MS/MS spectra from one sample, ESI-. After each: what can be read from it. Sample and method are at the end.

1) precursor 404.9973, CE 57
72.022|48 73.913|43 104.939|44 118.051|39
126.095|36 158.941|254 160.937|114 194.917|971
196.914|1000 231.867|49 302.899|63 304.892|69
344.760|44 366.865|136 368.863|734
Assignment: Likely inorganic or metal-containing ion. Confidence 0.65. The spectrum may be mixed. Observed at 0.4 min.

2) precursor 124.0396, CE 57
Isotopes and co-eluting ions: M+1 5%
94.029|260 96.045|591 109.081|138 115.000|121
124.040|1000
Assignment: Ion formula probably C6H6NO2-. Possibly formed in the source. Confidence 0.83. Observed at 0.7 min.
Assigned peaks: 94.029 = C5H4NO- loss of CH2O | 96.045 = C5H6NO- loss of CO | 124.040 = C6H6NO2- precursor

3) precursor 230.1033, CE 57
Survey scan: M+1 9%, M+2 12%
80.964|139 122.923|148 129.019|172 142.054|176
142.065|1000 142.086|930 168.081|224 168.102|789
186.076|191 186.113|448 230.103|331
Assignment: Likely formula C10H17NO5 ([M-H]-, ion C10H16NO5-). Confidence 0.73. Observed at 0.6 min.
Assigned peaks: 129.019 = C5H5O4- | 142.086 = C7H12NO2- loss of C3H4O3 | 168.102 = C9H14NO2- loss of CH2O3 | 186.076 = C8H12NO4- loss of C2H4O | 186.113 = C9H16NO3- loss of CO2 | 230.103 = C10H16NO5- precursor

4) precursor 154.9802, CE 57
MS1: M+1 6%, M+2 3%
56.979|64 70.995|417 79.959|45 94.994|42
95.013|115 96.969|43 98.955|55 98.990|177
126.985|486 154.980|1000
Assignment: Likely formula C6H4O3S ([M-H]-, ion C6H3O3S-). Confidence 0.75. Observed at 0.4 min.
Assigned peaks: 56.979 = C2HS- loss of C4H2O3 | 70.995 = C3H3S- loss of C3O3 | 95.013 = C5H3O2- loss of COS | 98.990 = C4H3OS- loss of C2O2 | 126.985 = C5H3O2S- loss of CO | 154.980 = C6H3O3S- precursor
Possible structures for C6H4O3S [M-H]- (probability): 2-hydroxy-6-sulfanylcyclohexa-2,5-diene-1,4-dione, O=C1C=C(O)C(=O)C(S)=C1 0.19 | 2-hydroxy-3-sulfanylcyclohexa-2,5-diene-1,4-dione, O=C1C=CC(=O)C(S)=C1O 0.19 | thieno[3,2-b]furan-2,5-diol, Oc1cc2sc(O)cc2o1 0.04 | something else 0.58

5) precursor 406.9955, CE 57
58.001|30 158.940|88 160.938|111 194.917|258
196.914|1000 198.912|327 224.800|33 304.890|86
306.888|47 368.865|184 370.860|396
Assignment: Likely inorganic or metal-containing ion. Confidence 0.65. The spectrum may be mixed. Observed at 0.4 min.

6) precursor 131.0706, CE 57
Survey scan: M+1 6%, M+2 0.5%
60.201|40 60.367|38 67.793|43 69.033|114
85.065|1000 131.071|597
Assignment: The ion is C6H11O3-. Confidence 1.00. Observed at 0.6 min.
Assigned peaks: 69.033 = C4H5O- loss of C2H6O2 | 85.065 = C5H9O- loss of CH2O2 | 131.071 = C6H11O3- precursor

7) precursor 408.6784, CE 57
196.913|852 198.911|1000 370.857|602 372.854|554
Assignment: Likely inorganic or metal-containing ion. Confidence 0.65. Observed at 0.4 min.

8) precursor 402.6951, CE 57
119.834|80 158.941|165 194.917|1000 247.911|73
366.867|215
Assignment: Likely inorganic or metal-containing ion. Confidence 0.65. Observed at 0.4 min.

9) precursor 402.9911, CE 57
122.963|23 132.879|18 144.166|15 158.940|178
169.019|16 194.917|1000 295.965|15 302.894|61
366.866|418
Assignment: Likely inorganic or metal-containing ion. Confidence 0.65. Observed at 0.4 min.

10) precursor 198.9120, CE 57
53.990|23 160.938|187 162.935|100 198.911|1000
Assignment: Ion formula probably C5H2Cl3O2-. Observed at 0.4 min.

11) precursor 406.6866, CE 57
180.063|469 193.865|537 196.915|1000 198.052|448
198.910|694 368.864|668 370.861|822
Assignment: Likely inorganic or metal-containing ion. Confidence 0.65. The spectrum may be mixed. Observed at 0.4 min.

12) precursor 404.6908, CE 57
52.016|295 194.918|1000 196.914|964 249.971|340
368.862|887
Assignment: Likely inorganic or metal-containing ion. Confidence 0.65. The spectrum may be mixed. Observed at 0.4 min.

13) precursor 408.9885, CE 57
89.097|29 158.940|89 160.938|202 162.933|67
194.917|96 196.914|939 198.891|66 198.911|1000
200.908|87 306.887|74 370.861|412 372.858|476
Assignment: Likely inorganic or metal-containing ion. Confidence 0.65. The spectrum may be mixed. Observed at 0.4 min.

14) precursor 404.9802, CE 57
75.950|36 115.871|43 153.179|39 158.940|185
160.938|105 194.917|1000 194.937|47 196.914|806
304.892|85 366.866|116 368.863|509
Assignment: Likely inorganic or metal-containing ion. Confidence 0.65. The spectrum may be mixed. Observed at 0.4 min.

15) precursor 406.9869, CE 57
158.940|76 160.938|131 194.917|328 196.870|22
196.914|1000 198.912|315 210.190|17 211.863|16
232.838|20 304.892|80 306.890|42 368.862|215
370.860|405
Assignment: Likely inorganic or metal-containing ion. Confidence 0.65. Observed at 0.4 min.

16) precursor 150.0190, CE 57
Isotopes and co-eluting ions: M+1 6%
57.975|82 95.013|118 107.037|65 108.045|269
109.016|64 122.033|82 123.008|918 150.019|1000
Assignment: Ion formula probably C7H4NO3-. Confidence 0.52. Observed at 0.4 min.
Assigned peaks: 95.013 = C5H3O2- loss of C2HNO | 150.019 = C7H4NO3- precursor
Possible structures for C7H5NO3 [M-H]- (probability): N-(3,6-dioxocyclohexa-1,4-dien-1-yl)formamide, O=CNC1=CC(=O)C=CC1=O 0.07 | 1,3-benzoxazole-4,7-diol, Oc1ccc(O)c2ocnc12 0.06 | O=CNC1=CC(=O)C(=O)C=C1 (in silico) 0.05 | 1,3-benzoxazole-6,7-diol, Oc1ccc2ncoc2c1O 0.03 | something else 0.79

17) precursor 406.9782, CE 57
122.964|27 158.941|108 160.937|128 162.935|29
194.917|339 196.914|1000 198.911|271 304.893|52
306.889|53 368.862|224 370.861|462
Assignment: Likely inorganic or metal-containing ion. Confidence 0.65. Observed at 0.4 min.

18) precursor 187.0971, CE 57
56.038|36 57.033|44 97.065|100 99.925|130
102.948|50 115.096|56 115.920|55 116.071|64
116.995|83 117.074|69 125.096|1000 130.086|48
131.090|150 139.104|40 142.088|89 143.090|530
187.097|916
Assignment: Likely Azelaic acid, O=C(O)CCCCCCCC(=O)O (C9H16O4, [M-H]-). Confidence 0.71. The spectrum may be mixed. Observed at 0.5 min.
Assigned peaks: 57.033 = C3H5O- | 97.065 = C6H9O- loss of C3H6O3 | 125.096 = C8H13O- loss of CH2O3 | 187.097 = C9H15O4- precursor
Possible structures for C9H16O4 [M-H]- (probability): Azelaic acid, O=C(O)CCCCCCCC(=O)O 0.71 | 3,4-dimethylheptanedioic acid, CC(CCC(=O)O)C(C)CC(=O)O 0.08 | 3-ethylheptanedioic acid, CCC(CCCC(=O)O)CC(=O)O 0.07 | something else 0.14

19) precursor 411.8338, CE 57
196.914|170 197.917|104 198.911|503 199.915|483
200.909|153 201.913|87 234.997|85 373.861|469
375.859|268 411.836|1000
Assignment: Likely inorganic or metal-containing ion. Confidence 0.65. Observed at 0.4 min.

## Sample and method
Instrument: Thermo Q Exactive HF hybrid Orbitrap
Preparation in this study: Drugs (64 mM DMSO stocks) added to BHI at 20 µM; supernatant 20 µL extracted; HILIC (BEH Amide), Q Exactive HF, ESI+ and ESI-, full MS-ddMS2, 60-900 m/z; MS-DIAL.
Sample metadata: medium: Brain Heart Infusion; dose: 20 µM; material: bacterial growth medium; run type: medium control; sample source: bacterial growth media
Project: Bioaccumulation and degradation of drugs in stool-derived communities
